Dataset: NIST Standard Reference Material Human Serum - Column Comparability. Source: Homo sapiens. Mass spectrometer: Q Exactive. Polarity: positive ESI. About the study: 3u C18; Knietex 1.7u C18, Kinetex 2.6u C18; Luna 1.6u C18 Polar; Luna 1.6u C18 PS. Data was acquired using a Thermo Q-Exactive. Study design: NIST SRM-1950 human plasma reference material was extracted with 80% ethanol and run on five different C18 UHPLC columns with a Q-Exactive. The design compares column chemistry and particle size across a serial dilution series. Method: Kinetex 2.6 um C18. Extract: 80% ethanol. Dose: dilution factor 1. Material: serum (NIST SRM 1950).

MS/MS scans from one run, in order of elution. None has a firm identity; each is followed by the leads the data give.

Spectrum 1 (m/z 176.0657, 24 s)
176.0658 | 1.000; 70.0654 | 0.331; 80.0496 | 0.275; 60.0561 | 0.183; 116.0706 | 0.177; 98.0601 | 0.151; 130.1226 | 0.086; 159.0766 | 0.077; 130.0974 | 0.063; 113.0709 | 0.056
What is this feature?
By mass alone: 113.0709 C5H9N2O+, 98.0601 C5H8NO+. Formula candidates: C5H10N3O4+, score 0.10.

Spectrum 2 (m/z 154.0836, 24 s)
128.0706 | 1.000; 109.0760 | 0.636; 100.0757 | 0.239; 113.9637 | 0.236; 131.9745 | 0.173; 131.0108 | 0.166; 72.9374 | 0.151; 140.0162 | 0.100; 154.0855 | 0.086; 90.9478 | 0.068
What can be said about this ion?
Composition C6H13NNaO2+; not identified further. Another ion of the same compound would help confirm this.

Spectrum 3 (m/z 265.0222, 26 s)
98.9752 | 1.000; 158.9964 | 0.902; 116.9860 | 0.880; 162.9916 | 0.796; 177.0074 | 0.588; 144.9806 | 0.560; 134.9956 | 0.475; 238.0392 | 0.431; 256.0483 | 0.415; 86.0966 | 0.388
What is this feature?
Probably not a sample metabolite as such: calcium adduct ion, CaC7H13O8+.
